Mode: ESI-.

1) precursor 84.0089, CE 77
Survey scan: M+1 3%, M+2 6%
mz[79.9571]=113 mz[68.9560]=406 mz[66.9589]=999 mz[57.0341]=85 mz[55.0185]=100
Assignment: Unknown. Retention time: 15.4 min.

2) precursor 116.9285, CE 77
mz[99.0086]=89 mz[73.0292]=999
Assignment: Unknown. The spectrum may be mixed. Retention time: 15.5 min.

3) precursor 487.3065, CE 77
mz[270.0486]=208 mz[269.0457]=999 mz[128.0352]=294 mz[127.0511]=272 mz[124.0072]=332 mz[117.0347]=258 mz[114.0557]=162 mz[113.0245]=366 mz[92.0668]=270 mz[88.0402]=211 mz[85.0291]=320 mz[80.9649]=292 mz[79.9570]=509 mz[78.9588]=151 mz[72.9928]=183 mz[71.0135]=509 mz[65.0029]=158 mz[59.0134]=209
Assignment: Low-mass fragments fit 128.0352 C5H6NO3-, 127.0511 C5H7N2O2-, 114.0557 C5H8NO2-, 113.0245 C5H5O3-, 88.0402 C3H6NO2-, 85.0291 C4H5O2-, 72.9928 C2HO3-, 71.0135 C3H3O2-, 59.0134 C2H3O2-. The spectrum may be mixed. Retention time: 15.4 min.

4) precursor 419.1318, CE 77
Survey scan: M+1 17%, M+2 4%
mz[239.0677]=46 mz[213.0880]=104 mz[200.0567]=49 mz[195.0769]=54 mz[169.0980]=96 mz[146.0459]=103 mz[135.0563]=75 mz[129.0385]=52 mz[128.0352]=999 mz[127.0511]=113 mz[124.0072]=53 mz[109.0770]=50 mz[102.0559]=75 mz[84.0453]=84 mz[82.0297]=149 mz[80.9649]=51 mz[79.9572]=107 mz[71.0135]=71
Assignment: Ranked ion formulas (unconfirmed): C17H27N2O6S2-, score 0.40; C17H19N6O7-, score 0.22; C16H23N2O11-, score 0.11. Low-mass fragments fit 169.0980 C8H13N2O2-, 146.0459 C5H8NO4-, 128.0352 C5H6NO3-, 127.0511 C5H7N2O2-, 102.0559 C4H8NO2-, 84.0453 C4H6NO-, 82.0297 C4H4NO-, 71.0135 C3H3O2-. Retention time: 15.5 min.

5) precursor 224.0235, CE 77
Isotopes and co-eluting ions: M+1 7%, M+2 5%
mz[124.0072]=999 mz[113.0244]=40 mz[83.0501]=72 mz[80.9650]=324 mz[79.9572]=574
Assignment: Probably not a sample metabolite as such: calcium adduct ion, CaC8H10NO4-. Estimated probability 0.66. Retention time: 15.4 min.

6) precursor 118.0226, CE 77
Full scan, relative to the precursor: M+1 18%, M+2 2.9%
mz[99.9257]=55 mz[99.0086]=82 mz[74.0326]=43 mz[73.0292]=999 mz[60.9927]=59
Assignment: Not annotated. Retention time: 15.4 min.

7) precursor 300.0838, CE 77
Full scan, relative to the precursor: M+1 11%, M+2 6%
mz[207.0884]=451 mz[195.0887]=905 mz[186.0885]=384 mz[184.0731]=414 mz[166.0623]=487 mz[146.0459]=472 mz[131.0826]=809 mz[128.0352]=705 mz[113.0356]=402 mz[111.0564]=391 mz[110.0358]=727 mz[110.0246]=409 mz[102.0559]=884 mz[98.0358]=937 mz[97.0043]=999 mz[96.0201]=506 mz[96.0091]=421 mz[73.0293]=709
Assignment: Best ion formula, uncertain: C11H14N3O7-. Estimated probability 0.65. Retention time: 15.4 min.
Peaks: 73.0293 C3H5O2-; 96.0091 C4H2NO2-; 96.0201 C3H2N3O-; 97.0043 C3HN2O2-; 98.0358 C3H4N3O-; 102.0559 C4H8NO2-; 110.0246 C5H4NO2-; 110.0358 C4H4N3O-; 111.0564 C5H7N2O-; 113.0356 C4H5N2O2-; 128.0352 C5H6NO3-; 131.0826 C5H11N2O2-; 146.0459 C5H8NO4-; 166.0623 C7H8N3O2-; 184.0731 C7H10N3O3-; 186.0885 C7H12N3O3-

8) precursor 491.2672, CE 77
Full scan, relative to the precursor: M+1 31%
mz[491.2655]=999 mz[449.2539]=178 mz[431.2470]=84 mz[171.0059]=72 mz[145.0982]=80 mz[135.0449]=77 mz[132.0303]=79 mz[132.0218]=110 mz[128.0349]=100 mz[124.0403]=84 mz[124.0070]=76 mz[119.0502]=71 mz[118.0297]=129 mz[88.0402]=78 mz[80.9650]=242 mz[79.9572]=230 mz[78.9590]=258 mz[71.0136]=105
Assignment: Losses from the precursor: C2H4O2 to 431.2470. Low-mass fragments fit 145.0982 C6H13N2O2-, 128.0349 C5H6NO3-, 124.0403 C6H6NO2-, 88.0402 C3H6NO2-, 71.0136 C3H3O2-. Retention time: 15.3 min.

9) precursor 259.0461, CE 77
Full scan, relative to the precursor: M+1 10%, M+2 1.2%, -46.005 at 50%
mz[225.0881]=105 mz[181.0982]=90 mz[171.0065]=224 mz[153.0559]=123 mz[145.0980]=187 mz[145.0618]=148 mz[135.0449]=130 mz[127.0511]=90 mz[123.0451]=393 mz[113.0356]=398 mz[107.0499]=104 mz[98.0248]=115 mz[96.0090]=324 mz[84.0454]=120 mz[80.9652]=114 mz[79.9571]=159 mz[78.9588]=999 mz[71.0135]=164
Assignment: Low-mass fragments fit 153.0559 C8H9O3-, 127.0511 C5H7N2O2-, 123.0451 C7H7O2-, 113.0356 C4H5N2O2-, 98.0248 C4H4NO2-, 96.0090 C4H2NO2-, 84.0454 C4H6NO-, 71.0135 C3H3O2-. Retention time: 15.3 min.

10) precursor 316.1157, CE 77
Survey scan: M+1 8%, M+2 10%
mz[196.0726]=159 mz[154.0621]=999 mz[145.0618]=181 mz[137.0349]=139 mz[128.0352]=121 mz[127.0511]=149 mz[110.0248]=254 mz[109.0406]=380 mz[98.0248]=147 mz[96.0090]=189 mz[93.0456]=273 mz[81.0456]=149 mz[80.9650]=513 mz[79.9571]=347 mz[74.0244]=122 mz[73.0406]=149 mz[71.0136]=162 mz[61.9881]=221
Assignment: Losses from the precursor: C6H10O5 to 154.0621. Low-mass fragments fit 154.0621 C6H8N3O2-, 145.0618 C5H9N2O3-, 137.0349 C6H5N2O2-, 128.0352 C5H6NO3-, 127.0511 C5H7N2O2-, 110.0248 C5H4NO2-, 109.0406 C5H5N2O-, 98.0248 C4H4NO2-, 96.0090 C4H2NO2-, 93.0456 C5H5N2-, 81.0456 C4H5N2-, 74.0244 C2H4NO2-, 73.0406 C2H5N2O-, 71.0136 C3H3O2-. Retention time: 15.5 min.

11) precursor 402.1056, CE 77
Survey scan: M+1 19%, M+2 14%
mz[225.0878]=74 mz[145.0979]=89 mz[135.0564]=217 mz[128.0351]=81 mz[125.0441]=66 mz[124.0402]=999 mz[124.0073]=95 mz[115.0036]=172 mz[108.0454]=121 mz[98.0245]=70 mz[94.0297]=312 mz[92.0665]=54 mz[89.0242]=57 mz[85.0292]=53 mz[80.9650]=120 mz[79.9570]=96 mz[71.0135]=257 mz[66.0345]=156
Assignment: Ranked ion formulas (unconfirmed): C17H16N5O7-, score 0.36. Low-mass fragments fit 145.0979 C6H13N2O2-, 128.0351 C5H6NO3-, 124.0402 C6H6NO2-, 115.0036 C4H3O4-, 108.0454 C6H6NO-, 98.0245 C4H4NO2-, 94.0297 C5H4NO-, 89.0242 C3H5O3-, 85.0292 C4H5O2-, 71.0135 C3H3O2-, 66.0345 C4H4N-. Retention time: 15.4 min.

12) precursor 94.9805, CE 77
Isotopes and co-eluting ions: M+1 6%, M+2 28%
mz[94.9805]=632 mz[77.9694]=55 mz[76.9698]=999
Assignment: Reads as inorganic or metal-containing ion. A better scan would help confirm this. Estimated probability 0.78. Retention time: 15.3 min.

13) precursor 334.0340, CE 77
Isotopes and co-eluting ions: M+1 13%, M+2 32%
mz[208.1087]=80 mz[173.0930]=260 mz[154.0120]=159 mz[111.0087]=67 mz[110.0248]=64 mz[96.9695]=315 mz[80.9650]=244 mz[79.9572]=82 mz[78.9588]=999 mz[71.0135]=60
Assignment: [M-H]- of C11H14NO9P; best candidate, uncertain: nicotinate mononucleotide, O=C([O-])c1ccc[n+](C2OC(COP(=O)(O)O)C(O)C2O)c1. Estimated probability 0.61. Retention time: 15.3 min.
Possible structures for C11H14NO9P [M-H]- (probability): nicotinate mononucleotide, O=C([O-])c1ccc[n+](C2OC(COP(=O)(O)O)C(O)C2O)c1 (0.61); something else (0.39)
Peaks: 71.0135 C3H3O2-; 78.9588 O3P-; 96.9695 H2O4P-; 110.0248 C5H4NO2-; 111.0087 C5H3O3-

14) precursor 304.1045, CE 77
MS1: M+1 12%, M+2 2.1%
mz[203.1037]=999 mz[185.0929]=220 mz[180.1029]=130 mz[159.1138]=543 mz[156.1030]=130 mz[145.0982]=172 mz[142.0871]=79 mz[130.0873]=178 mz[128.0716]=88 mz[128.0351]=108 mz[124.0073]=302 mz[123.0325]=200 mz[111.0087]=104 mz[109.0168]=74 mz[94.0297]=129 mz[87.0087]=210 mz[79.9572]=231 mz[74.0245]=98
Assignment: Low-mass fragments fit 156.1030 C8H14NO2-, 145.0982 C6H13N2O2-, 142.0871 C7H12NO2-, 130.0873 C6H12NO2-, 128.0716 C6H10NO2-, 128.0351 C5H6NO3-, 111.0087 C5H3O3-, 94.0297 C5H4NO-, 87.0087 C3H3O3-, 74.0245 C2H4NO2-. Retention time: 15.3 min.

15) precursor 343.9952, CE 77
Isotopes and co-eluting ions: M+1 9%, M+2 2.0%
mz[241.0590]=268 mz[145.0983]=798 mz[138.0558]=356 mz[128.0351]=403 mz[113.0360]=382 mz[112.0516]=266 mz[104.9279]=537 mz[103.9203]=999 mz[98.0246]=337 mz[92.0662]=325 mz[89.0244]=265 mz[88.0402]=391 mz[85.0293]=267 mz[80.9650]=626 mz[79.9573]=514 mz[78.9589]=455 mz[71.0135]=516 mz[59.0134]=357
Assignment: Low-mass fragments fit 138.0558 C7H8NO2-, 128.0351 C5H6NO3-, 113.0360 C4H5N2O2-, 112.0516 C4H6N3O-, 98.0246 C4H4NO2-, 89.0244 C3H5O3-, 88.0402 C3H6NO2-, 85.0293 C4H5O2-, 71.0135 C3H3O2-, 59.0134 C2H3O2-. Retention time: 15.3 min.

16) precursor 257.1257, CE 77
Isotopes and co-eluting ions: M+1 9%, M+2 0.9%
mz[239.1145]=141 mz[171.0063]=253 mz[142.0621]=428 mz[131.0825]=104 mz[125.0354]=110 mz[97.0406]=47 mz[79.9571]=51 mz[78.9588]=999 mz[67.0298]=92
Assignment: The ion is C10H17N4O4-. Much of the strong signal is not assigned to this ion. Retention time: 15.5 min.

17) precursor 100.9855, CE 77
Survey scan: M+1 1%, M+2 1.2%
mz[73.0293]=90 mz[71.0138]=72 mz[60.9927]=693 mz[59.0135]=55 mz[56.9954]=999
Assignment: Losses from the precursor: CO2 to 56.9954. Retention time: 15.3 min.

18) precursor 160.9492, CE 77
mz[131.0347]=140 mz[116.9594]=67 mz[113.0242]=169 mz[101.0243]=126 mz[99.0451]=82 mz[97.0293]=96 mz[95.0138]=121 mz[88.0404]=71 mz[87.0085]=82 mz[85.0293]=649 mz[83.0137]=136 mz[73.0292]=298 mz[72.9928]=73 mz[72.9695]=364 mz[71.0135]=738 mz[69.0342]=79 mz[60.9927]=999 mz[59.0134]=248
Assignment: Unknown. The spectrum may be mixed. Retention time: 15.4 min.

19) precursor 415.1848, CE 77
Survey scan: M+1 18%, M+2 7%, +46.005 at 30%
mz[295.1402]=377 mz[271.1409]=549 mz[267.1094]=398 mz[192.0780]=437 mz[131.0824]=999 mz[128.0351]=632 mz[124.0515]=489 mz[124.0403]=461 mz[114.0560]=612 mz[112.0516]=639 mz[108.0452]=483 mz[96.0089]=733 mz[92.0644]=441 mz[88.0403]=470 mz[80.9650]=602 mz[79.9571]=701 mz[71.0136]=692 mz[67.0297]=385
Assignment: Low-mass fragments fit 131.0824 C5H11N2O2-, 128.0351 C5H6NO3-, 124.0515 C5H6N3O-, 124.0403 C6H6NO2-, 114.0560 C5H8NO2-, 112.0516 C4H6N3O-, 108.0452 C6H6NO-, 96.0089 C4H2NO2-, 88.0403 C3H6NO2-, 71.0136 C3H3O2-, 67.0297 C3H3N2-. Retention time: 15.3 min.

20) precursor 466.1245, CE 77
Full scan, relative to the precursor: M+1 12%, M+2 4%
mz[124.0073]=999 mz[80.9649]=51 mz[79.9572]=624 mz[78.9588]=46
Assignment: No confident match or formula. Retention time: 15.5 min.

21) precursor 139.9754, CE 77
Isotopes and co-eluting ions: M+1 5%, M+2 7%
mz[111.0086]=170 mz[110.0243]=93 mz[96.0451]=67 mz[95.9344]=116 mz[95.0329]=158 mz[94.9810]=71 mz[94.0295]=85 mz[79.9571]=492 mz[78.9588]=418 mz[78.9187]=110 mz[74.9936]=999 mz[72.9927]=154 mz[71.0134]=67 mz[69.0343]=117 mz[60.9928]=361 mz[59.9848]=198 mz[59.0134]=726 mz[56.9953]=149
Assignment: Low-mass fragments fit 72.9927 C2HO3-, 59.0134 C2H3O2-. Retention time: 15.4 min.

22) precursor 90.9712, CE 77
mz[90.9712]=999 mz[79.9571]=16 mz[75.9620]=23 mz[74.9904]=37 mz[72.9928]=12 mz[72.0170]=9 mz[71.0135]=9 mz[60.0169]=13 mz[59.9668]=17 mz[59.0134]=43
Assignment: Unassigned. Retention time: 15.3 min.

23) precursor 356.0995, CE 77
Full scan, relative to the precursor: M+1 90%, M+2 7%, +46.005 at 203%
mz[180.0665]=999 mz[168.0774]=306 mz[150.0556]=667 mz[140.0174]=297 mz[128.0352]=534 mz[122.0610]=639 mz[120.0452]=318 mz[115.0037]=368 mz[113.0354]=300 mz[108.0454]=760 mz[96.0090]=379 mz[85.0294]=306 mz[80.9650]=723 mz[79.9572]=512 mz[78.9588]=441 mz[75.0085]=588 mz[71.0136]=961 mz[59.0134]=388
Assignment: Losses from the precursor: C6H8O6 to 180.0665. Low-mass fragments fit 168.0774 C7H10N3O2-, 128.0352 C5H6NO3-, 122.0610 C7H8NO-, 115.0037 C4H3O4-, 113.0354 C4H5N2O2-, 108.0454 C6H6NO-, 96.0090 C4H2NO2-, 85.0294 C4H5O2-, 75.0085 C2H3O3-, 71.0136 C3H3O2-, 59.0134 C2H3O2-. Retention time: 15.5 min.

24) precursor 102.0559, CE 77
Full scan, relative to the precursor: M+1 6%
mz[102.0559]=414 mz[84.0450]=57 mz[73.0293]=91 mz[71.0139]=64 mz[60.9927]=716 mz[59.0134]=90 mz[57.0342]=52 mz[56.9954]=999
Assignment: Likely formula C4H9NO2 ([M-H]-, ion C4H8NO2-). Much of the strong signal is not assigned to this ion. Retention time: 15.4 min.

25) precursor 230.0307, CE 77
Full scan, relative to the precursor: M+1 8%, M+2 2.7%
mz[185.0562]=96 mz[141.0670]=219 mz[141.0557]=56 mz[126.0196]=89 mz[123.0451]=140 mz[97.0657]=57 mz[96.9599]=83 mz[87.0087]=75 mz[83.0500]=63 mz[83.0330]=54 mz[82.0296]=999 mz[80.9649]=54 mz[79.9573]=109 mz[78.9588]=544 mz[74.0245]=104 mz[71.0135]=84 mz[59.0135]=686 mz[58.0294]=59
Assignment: Best ion formula, uncertain: C8H8NO7-. Estimated probability 0.66. Retention time: 15.3 min.
Possible structures for C8H9NO7 [M-H]- (probability): 4-acetyloxy-5-oxopyrrolidine-1,2-dicarboxylic acid, CC(=O)OC1CC(C(=O)O)N(C(=O)O)C1=O (0.18); O=C(O)CN=C1C(=O)OC(C(O)CO)C1=O (0.05); something else (0.77)
Peaks: 58.0294 C2H4NO-; 59.0135 C2H3O2-; 71.0135 C3H3O2-; 74.0245 C2H4NO2-; 82.0296 C4H4NO-; 83.0500 C5H7O-; 87.0087 C3H3O3-; 123.0451 C7H7O2-; 126.0196 C5H4NO3-

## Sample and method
Organism listed for the study: Mus musculus
Instrument: Thermo Q Exactive Orbitrap
Sample: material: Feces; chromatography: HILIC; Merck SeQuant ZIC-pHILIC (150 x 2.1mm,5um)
Data set: Human to mouse microbiota transfer model demonstrates disease-modifying effects of the short-chain fatty acid biotherapy modified microbiota
